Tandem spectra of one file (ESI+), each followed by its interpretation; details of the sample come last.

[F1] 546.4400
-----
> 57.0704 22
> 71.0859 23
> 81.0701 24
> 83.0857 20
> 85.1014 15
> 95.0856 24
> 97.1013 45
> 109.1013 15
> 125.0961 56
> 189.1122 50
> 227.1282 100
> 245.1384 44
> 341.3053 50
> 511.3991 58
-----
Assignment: Likely formula C30H56O7 ([M+NH4]+, ion C30H60NO7+). (p = 0.98). Eluted at 6.0 min.
Peak formulas, by exact mass: 57.0704 C4H9+; 71.0859 C5H11+; 81.0701 C6H9+; 83.0857 C6H11+; 85.1014 C6H13+; 95.0856 C7H11+; 97.1013 C7H13+; 109.1013 C8H13+; 189.1122 C9H17O4+; 227.1282 C12H19O4+; 245.1384 C12H21O5+; 341.3053 C21H41O3+; 511.3991 C30H55O6+ loss of H2O + NH3

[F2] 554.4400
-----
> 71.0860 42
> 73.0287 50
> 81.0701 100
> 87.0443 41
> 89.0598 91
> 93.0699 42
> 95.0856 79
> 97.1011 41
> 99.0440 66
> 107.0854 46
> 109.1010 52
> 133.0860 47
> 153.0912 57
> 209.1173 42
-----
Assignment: Best ion formula, uncertain: C32H60NO6+. This ion alone may not settle the call. (p = 0.71). Eluted at 6.0 min.
Peak formulas, by exact mass: 71.0860 C5H11+; 73.0287 C3H5O2+; 81.0701 C6H9+; 87.0443 C4H7O2+; 93.0699 C7H9+; 95.0856 C7H11+; 97.1011 C7H13+; 99.0440 C5H7O2+; 107.0854 C8H11+; 109.1010 C8H13+; 153.0912 C9H13O2+; 209.1173 C12H17O3+

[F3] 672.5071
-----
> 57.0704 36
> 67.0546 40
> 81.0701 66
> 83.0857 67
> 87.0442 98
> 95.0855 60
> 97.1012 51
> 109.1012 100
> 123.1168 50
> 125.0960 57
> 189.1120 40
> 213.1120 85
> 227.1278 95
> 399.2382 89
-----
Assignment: Best ion formula, uncertain: C37H70NO9+. Eluted at 6.0 min.
Peak formulas, by exact mass: 57.0704 C4H9+; 67.0546 C5H7+; 81.0701 C6H9+; 83.0857 C6H11+; 87.0442 C4H7O2+; 95.0855 C7H11+; 97.1012 C7H13+; 109.1012 C8H13+; 123.1168 C9H15+; 189.1120 C9H17O4+; 213.1120 C11H17O4+; 227.1278 C12H19O4+; 399.2382 C21H35O7+

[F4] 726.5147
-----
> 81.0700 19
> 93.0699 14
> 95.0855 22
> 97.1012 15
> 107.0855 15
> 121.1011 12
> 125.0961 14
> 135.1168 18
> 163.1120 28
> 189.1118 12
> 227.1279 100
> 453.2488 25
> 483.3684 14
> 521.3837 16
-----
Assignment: Likely formula C40H68O10 ([M+NH4]+, ion C40H72NO10+). (p = 0.80). Eluted at 6.0 min.
Peak formulas, by exact mass: 81.0700 C6H9+; 93.0699 C7H9+; 95.0855 C7H11+; 97.1012 C7H13+; 107.0855 C8H11+; 163.1120 C11H15O+; 189.1118 C9H17O4+; 227.1279 C12H19O4+; 453.2488 C24H37O8+; 483.3684 C28H51O6+; 521.3837 C31H53O6+

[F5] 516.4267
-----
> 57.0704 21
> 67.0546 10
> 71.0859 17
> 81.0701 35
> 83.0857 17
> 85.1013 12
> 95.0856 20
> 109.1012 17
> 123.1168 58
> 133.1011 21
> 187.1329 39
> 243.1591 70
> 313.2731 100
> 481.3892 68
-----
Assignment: Best ion formula, uncertain: C29H58NO6+. Eluted at 6.0 min.
Peak formulas, by exact mass: 57.0704 C4H9+; 67.0546 C5H7+; 71.0859 C5H11+; 81.0701 C6H9+; 83.0857 C6H11+; 85.1013 C6H13+; 95.0856 C7H11+; 109.1012 C8H13+; 123.1168 C9H15+; 187.1329 C10H19O3+; 243.1591 C13H23O4+; 313.2731 C19H37O3+; 481.3892 C29H53O5+ loss of H2O + NH3

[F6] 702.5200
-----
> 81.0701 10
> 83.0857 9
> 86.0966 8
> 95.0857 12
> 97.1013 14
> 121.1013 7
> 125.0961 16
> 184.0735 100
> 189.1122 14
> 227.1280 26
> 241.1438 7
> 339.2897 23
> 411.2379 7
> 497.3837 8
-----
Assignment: Low-mass fragments fit 97.1013 C7H13+, 95.0857 C7H11+, 86.0966 C5H12N+, 83.0857 C6H11+, 81.0701 C6H9+. Eluted at 6.0 min.

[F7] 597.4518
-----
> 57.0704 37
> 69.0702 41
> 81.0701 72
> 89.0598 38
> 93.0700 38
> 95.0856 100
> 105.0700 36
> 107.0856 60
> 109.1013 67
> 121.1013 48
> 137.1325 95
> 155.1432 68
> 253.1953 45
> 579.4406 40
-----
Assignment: Best ion formula, uncertain: C38H61O5+. This ion alone may not settle the call. (p = 0.86). Eluted at 6.0 min.
Peak formulas, by exact mass: 57.0704 C4H9+; 69.0702 C5H9+; 81.0701 C6H9+; 93.0700 C7H9+; 95.0856 C7H11+; 105.0700 C8H9+; 107.0856 C8H11+; 109.1013 C8H13+; 137.1325 C10H17+; 155.1432 C10H19O+; 253.1953 C19H25+; 579.4406 C38H59O4+ loss of H2O

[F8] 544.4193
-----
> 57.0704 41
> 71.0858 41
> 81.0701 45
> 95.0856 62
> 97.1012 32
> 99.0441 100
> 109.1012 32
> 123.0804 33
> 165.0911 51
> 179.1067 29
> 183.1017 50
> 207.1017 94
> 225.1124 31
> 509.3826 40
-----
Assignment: Likely formula C30H54O7 ([M+NH4]+, ion C30H58NO7+). (p = 0.85). Eluted at 6.0 min.
Peak formulas, by exact mass: 57.0704 C4H9+; 71.0858 C5H11+; 81.0701 C6H9+; 95.0856 C7H11+; 97.1012 C7H13+; 99.0441 C5H7O2+; 109.1012 C8H13+; 165.0911 C10H13O2+; 179.1067 C11H15O2+; 183.1017 C10H15O3+; 207.1017 C12H15O3+; 225.1124 C12H17O4+; 509.3826 C30H53O6+ loss of H2O + NH3

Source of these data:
Organism: Homo sapiens
Mass spectrometer: Q Exactive
Method: C18 positive ESI, Q Exactive
Material: vagina
Extract: ethanol-water (9:1)
Clinical group: healthy
Study: Amerindians UrbanizationGradient
